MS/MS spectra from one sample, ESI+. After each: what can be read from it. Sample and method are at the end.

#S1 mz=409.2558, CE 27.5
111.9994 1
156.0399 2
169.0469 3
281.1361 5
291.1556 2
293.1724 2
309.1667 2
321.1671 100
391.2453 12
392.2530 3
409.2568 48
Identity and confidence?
Neutral losses: H2O to 391.2453. Formula candidates: C21H38NaO6+ (90% of fragment height); C21H36F3O4+ (90% of fragment height). The first would be C21H38O6 as [M+Na]+. Under C21H38NaO6+: fragment formulas: 391.2453 C21H36NaO5+, 321.1671 C16H26NaO5+, 281.1361 C13H22NaO5+. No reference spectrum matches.

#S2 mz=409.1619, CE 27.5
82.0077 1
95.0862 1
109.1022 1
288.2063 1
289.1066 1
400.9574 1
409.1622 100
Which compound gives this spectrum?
Main product ions: 289.1066 C16H17O5+, 109.1022 C8H13+, 95.0862 C7H11+. Best ion formula, uncertain: C22H26NaO6+. Estimated probability 0.84.

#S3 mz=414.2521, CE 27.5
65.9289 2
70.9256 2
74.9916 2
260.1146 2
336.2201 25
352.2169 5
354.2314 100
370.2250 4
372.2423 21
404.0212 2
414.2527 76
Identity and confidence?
Neutral losses: C2H2O to 372.2423, C2H4O2 to 354.2314. Formula: undetermined. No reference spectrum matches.

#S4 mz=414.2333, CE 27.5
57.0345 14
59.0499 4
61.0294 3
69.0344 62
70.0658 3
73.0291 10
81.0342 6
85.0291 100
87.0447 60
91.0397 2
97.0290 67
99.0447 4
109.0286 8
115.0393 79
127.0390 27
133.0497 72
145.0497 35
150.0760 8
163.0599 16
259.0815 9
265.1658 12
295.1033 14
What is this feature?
Fragments: 133.0497 C5H9O4+, 115.0393 C5H7O3+, 97.0290 C5H5O2+, 85.0291 C4H5O2+. [M+NH4]+ of C17H32O10; a weak lead is hexyl 6-O-pentopyranosylhexopyranoside, CCCCCCOC1OC(COC2OCC(O)C(O)C2O)C(O)C(O)C1O or something close to it. Class: Fatty Acyls. Estimated probability 0.61.
Candidates for C17H32O10 [M+NH4]+, with the chance of each: 61% hexyl 6-O-pentopyranosylhexopyranoside, CCCCCCOC1OC(COC2OCC(O)C(O)C2O)C(O)C(O)C1O | 3% 1-Hexanol arabinosylglucoside, CCCCCCOC1OC(COC2OC(CO)C(O)C2O)C(O)C(O)C1O | 36% other

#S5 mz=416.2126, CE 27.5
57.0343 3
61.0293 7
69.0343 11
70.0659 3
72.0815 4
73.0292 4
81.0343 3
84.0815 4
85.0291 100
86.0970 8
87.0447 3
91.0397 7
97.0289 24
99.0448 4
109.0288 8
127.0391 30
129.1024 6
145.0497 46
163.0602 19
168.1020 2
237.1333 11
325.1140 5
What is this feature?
Fragments: 145.0497 C6H9O4+, 127.0391 C6H7O3+, 85.0291 C4H5O2+. [M+NH4]+ of C16H30O11; a weak lead is CCCCOC1OC(CO)C(OC2OC(CO)C(O)C(O)C2O)C(O)C1O or something close to it. Estimated probability 0.52.
Candidates for C16H30O11 [M+NH4]+, with the chance of each: 34% CCCCOC1OC(CO)C(OC2OC(CO)C(O)C(O)C2O)C(O)C1O | 66% other

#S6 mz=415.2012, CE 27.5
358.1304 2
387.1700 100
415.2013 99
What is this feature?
Neutral losses: C2H4 to 387.1700. Best ion formula, uncertain: C26H27N2O3+. Estimated probability 0.82.

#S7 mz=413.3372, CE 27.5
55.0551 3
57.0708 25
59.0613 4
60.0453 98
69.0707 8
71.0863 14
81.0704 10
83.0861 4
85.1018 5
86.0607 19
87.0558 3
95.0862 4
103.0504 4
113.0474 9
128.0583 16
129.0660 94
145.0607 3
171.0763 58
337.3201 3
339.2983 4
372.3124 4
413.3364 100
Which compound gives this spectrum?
Fragments with one fitting formula: 171.0763 C7H11N2O3+, 129.0660 C5H9N2O2+, 86.0607 C4H8NO+. Formula: undetermined. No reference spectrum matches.

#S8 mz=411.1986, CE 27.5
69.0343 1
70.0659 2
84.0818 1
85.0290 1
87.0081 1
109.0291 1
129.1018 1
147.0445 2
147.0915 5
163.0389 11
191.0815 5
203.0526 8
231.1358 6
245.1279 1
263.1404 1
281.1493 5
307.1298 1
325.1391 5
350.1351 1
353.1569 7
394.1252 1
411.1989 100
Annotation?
Neutral losses: C6H12O6 to 231.1358. Fragments with one fitting formula: 147.0915 C9H11N2+, 87.0081 C3H3O3+, 85.0290 C4H5O2+. Formula candidates: C17H27N6O6+ (88% of fragment height). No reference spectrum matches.

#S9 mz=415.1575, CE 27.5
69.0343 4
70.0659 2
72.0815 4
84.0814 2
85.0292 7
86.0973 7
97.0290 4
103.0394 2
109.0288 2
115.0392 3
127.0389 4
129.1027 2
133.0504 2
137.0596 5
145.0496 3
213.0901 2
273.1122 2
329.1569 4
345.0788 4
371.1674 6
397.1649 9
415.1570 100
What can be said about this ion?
Neutral losses: CO2 to 371.1674, C3H2O3 to 329.1569. Fragments with one fitting formula: 127.0389 C6H7O3+, 97.0290 C5H5O2+, 72.0815 C4H10N+. Formula: undetermined. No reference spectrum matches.

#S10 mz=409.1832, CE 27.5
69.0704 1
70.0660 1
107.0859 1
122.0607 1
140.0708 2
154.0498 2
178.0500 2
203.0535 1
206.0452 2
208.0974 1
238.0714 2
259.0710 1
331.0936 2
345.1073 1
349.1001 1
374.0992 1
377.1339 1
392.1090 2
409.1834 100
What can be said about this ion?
Fragments with one fitting formula: 154.0498 C7H8NO3+, 140.0708 C7H10NO2+, 122.0607 C7H8NO+. Formula: undetermined. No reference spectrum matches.

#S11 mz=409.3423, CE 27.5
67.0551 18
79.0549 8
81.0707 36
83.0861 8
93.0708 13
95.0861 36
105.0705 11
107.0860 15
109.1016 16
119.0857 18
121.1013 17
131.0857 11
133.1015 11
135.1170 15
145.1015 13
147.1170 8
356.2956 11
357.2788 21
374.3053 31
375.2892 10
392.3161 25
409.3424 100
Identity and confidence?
Neutral losses: NH3 to 392.3161, H2O + NH3 to 374.3053. Main product ions: 95.0861 C7H11+, 81.0707 C6H9+. Best ion formula, uncertain: C24H45N2O3+. Estimated probability 0.81.

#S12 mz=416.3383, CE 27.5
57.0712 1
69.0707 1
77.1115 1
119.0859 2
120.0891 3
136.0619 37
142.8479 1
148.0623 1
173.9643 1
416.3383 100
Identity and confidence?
Fragments with one fitting formula: 136.0619 C5H6N5+, 119.0859 C9H11+. Formula candidates: C24H42N5O+ (61% of fragment height). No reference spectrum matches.

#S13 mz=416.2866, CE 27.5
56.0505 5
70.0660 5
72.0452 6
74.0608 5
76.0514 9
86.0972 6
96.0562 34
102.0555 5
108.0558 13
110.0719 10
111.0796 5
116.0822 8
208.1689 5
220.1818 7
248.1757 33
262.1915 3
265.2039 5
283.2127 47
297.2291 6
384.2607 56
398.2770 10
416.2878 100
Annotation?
Neutral losses: H2O to 398.2770, CH4O to 384.2607. Formula candidates: C19H38N5O5+ (69% of fragment height). The first would be C19H37N5O5 as [M+H]+. Under C19H38N5O5+: assigned ions: 384.2607 C18H34N5O4+, 283.2127 C14H27N4O2+, 108.0558 C5H6N3+, 96.0562 C4H6N3+. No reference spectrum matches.

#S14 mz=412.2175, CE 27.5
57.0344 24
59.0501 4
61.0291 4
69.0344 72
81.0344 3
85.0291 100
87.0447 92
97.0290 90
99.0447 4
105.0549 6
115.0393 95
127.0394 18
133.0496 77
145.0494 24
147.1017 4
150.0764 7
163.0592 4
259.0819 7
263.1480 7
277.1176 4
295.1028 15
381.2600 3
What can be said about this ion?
Fragment formulas: 115.0393 C5H7O3+, 85.0291 C4H5O2+. [M+NH4]+ of C17H30O10; a weak lead is CC(C)=CCCOC1OC(COC2OCC(O)(CO)C2O)C(O)C(O)C1O or something close to it. Class: Fatty Acyls. Estimated probability 0.52.

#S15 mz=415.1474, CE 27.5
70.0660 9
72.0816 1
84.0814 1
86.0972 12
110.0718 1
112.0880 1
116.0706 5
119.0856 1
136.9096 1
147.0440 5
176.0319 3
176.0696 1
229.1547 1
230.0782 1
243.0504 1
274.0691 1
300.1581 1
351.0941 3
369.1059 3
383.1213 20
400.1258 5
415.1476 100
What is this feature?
Neutral losses: CH4O to 383.1213, C2H6O to 369.1059. Fragments with one fitting formula: 116.0706 C5H10NO2+. Formula: undetermined. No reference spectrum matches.

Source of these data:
Source given for the study: Astragalus membranaceus
Acquired on: Q Exactive
Dataset: Reference metabolome of Astragalus membranaceus, several tissues, redundant spectra removed
